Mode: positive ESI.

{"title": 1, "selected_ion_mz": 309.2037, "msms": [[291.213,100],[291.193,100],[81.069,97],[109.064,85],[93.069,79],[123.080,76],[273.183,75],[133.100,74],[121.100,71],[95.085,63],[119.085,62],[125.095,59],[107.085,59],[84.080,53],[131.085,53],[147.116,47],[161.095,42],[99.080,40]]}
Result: Losses from the precursor: H2O to 291.193, 2 H2O to 273.183. Low-mass fragments fit 84.080 C5H10N+, 81.069 C6H9+. Often a marker: 84.080 (lysine or pipecolate immonium); isomers are possible. Formula: undetermined. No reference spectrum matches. Retention 0.8 min. CE 27.

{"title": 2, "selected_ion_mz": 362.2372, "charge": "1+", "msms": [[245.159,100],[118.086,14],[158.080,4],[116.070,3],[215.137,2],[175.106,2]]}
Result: Tentative composition C14H36NO9+. This ion alone may not settle the call. Retention 0.7 min. CE 27.

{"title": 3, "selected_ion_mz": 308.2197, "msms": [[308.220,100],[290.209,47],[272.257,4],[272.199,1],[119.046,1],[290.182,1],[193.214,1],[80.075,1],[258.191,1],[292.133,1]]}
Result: Losses from the precursor: H2O to 290.209. Tentative composition C18H30NO3+. This ion alone may not settle the call. Retention 0.9 min. CE 27.

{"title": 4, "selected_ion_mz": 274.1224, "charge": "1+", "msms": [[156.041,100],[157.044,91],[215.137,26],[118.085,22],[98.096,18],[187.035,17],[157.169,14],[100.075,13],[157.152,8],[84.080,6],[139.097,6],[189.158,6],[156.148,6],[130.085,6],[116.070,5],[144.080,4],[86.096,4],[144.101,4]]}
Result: Low-mass fragments fit 118.085 C5H12NO2+, 98.096 C6H12N+, 84.080 C5H10N+. Formula: undetermined. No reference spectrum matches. The spectrum may be mixed. Retention 0.7 min. CE 27.

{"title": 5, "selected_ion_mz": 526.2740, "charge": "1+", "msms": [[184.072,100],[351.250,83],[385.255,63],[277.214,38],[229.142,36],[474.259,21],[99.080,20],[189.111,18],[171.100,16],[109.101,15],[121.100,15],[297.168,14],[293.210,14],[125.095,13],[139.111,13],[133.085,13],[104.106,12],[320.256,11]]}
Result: Losses from the precursor: C2H8NO4P to 385.255. Low-mass fragments fit 104.106 C5H14NO+. Candidate ion formulas, none certain: C23H45NO10P+ 0.16. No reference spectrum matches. Retention 0.8 min. CE 27.

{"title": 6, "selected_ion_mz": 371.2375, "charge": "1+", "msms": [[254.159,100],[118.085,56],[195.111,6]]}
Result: Low-mass fragments fit 118.085 C5H12NO2+. Candidate ion formulas, none certain: C19H35N2O3S+ 0.09. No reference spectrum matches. Retention 0.7 min. CE 27.

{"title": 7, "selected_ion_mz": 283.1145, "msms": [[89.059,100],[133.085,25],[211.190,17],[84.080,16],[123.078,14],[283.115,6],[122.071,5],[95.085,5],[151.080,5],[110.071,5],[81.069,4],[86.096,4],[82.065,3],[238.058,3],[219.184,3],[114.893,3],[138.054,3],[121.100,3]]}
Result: Low-mass fragments fit 89.059 C4H9O2+, 84.080 C5H10N+. Often a marker: 89.059 (polyethylene glycol unit), 84.080 (lysine or pipecolate immonium); isomers are possible. Formula: undetermined. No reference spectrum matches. The spectrum may be mixed. Retention 0.7 min. CE 27.

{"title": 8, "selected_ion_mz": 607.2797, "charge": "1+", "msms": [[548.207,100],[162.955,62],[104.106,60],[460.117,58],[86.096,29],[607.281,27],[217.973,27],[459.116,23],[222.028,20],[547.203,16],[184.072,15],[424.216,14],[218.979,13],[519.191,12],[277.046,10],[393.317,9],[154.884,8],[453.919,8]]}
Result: Losses from the precursor: C3H9N to 548.207. Low-mass fragments fit 104.106 C5H14NO+, 86.096 C5H12N+. Often a marker: 104.106 (choline); isomers are possible. Formula: undetermined. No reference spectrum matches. Retention 0.9 min. CE 27.

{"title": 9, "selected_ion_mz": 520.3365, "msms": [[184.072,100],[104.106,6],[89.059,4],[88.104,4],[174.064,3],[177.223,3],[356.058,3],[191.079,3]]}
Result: Likely the lipid LPC 18:2 (C26H50NO7P, [M+H]+). Retention 0.0 min. CE 27.

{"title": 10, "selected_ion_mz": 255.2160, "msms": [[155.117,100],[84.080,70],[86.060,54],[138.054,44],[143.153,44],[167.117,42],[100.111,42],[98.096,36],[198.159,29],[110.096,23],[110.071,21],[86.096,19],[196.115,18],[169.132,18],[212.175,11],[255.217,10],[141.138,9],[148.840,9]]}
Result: Low-mass fragments fit 143.153 C8H19N2+, 86.060 C4H8NO+, 84.080 C5H10N+. Often a marker: 84.080 (lysine or pipecolate immonium); isomers are possible. Formula: undetermined. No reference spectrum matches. Retention 0.7 min. CE 27.

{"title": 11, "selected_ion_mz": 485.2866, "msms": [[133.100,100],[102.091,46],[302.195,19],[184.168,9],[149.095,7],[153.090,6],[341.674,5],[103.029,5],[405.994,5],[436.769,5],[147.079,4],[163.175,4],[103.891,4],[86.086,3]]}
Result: [M+H]+ of C29H40O6, probably CCCc1ccc(C2OC(C(O)CO)C3OC(c4ccc(CCC)cc4)OC(CCC)C3O2)cc1. The spectrum may be mixed. Retention 0.5 min. CE 27.

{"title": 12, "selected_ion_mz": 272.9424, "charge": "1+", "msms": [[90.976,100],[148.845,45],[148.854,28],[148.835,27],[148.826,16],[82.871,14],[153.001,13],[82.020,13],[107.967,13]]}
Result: Likely inorganic or metal-containing ion. Retention 0.5 min. CE 27.

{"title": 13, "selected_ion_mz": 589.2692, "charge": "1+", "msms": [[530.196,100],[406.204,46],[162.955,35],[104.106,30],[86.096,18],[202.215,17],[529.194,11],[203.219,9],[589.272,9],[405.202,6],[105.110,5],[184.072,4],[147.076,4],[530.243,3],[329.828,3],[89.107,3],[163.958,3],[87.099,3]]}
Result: Losses from the precursor: C3H9N to 530.196. Low-mass fragments fit 104.106 C5H14NO+, 86.096 C5H12N+. Often a marker: 104.106 (choline); isomers are possible. Formula: undetermined. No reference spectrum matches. Retention 0.9 min. CE 27.

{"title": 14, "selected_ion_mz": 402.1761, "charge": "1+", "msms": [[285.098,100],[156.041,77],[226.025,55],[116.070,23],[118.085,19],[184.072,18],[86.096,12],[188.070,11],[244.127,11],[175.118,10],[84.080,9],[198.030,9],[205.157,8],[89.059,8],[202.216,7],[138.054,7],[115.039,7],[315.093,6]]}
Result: Low-mass fragments fit 118.085 C5H12NO2+, 116.070 C5H10NO2+, 86.096 C5H12N+. Formula: undetermined. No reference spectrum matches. Retention 0.7 min. CE 27.

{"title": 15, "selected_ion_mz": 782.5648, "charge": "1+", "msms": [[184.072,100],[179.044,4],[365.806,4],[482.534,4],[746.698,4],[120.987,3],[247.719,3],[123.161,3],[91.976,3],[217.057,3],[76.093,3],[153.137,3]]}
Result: Likely the lipid PC 36:4 (C44H80NO8P, [M+H]+). Retention 0.0 min. CE 27.

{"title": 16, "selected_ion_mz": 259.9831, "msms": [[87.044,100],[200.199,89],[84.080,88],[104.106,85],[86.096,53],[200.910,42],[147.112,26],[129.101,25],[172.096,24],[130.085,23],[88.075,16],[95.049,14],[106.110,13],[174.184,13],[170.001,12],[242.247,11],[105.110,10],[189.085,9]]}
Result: Losses from the precursor: C3H9N to 200.910. Formula: undetermined. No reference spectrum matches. Retention 0.8 min. CE 27.

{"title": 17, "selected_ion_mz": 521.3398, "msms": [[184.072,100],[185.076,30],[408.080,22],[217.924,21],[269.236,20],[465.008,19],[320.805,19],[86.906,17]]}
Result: Tentative composition C26H51NO7P+. The selected precursor is its M+1 isotope peak. Retention 0.1 min. CE 27.

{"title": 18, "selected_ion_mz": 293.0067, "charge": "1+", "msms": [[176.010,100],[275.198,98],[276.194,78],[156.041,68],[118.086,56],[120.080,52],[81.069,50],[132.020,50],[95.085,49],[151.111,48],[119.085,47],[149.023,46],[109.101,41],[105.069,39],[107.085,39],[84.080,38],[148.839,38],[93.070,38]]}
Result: Low-mass fragments fit 84.080 C5H10N+, 81.069 C6H9+. Often a marker: 84.080 (lysine or pipecolate immonium); isomers are possible. Formula: undetermined. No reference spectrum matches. The spectrum may be mixed. Retention 0.7 min. CE 27.

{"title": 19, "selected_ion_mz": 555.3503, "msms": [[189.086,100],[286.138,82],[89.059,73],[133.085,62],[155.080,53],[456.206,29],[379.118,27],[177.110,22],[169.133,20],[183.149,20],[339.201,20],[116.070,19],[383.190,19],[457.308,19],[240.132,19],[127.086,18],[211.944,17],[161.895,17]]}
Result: Tentative composition C26H47N6O7+. This spectrum alone may not be enough to confirm it. The spectrum may be mixed. Retention 0.5 min. CE 27.

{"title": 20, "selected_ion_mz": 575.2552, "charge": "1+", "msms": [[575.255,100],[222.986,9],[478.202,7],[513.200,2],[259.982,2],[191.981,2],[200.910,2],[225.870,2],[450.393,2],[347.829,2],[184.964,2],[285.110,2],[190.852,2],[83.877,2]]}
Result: Tentative composition C25H40KN6O7+. This ion alone may not settle the call. Retention 0.7 min. CE 27.

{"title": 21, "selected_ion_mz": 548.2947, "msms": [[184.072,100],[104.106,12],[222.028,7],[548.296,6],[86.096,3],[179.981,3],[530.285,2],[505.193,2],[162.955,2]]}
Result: Low-mass fragments fit 104.106 C5H14NO+. Candidate ion formulas, none certain: C24H48NNaO9P+ 0.24. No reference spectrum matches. Retention 0.8 min. CE 27.

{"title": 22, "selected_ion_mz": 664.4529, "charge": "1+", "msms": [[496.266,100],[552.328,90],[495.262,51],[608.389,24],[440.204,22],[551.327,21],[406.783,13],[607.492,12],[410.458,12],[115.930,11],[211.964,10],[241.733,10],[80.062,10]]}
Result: Losses from the precursor: C4H8 to 608.389. [M+H]+ of C42H63O4P, probably Tris(2,4-di-tert-butylphenyl)phosphate, CC(C)(C)c1ccc(OP(=O)(Oc2ccc(C(C)(C)C)cc2C(C)(C)C)Oc2ccc(C(C)(C)C)cc2C(C)(C)C)c(C(C)(C)C)c1. The selected precursor is its M+1 isotope peak. Retention 0.4 min. CE 27.

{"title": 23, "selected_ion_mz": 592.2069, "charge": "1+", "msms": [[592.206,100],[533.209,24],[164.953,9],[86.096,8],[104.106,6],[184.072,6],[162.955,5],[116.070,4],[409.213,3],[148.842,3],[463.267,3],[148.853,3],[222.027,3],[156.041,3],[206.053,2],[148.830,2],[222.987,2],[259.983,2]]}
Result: Low-mass fragments fit 116.070 C5H10NO2+, 104.106 C5H14NO+, 86.096 C5H12N+. Often a marker: 104.106 (choline); isomers are possible. Formula: undetermined. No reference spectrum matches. Retention 0.8 min. CE 27.

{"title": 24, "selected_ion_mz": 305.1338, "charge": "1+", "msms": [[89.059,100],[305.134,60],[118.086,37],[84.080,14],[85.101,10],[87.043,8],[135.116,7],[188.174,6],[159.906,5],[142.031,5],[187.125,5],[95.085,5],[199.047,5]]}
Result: Low-mass fragments fit 118.086 C5H12NO2+, 89.059 C4H9O2+, 84.080 C5H10N+. Often a marker: 89.059 (polyethylene glycol unit); isomers are possible. Candidate ion formulas, none certain: C12H21N2O7+ 0.46. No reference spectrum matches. Retention 0.7 min. CE 27.

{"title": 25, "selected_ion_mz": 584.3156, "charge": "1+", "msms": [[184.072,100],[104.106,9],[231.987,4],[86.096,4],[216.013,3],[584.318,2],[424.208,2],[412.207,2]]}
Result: Low-mass fragments fit 104.106 C5H14NO+. Candidate ion formulas, none certain: C31H47NNaO8+ 0.13. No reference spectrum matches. Retention 0.8 min. CE 27.

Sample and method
Source: Helicoverpa armigera
Instrument: Thermo Fusion Tribrid Orbitrap
Run details: method: positive mode; treatment: artificial diet with rCanPI-7 protease inhibitor; medium: artificial diet; time: late response (48 h); material: whole larvae; chromatography: Reversed phase; ACQUITY UPLC HSS T3 (100 x 2.1mm,1.8um)
Data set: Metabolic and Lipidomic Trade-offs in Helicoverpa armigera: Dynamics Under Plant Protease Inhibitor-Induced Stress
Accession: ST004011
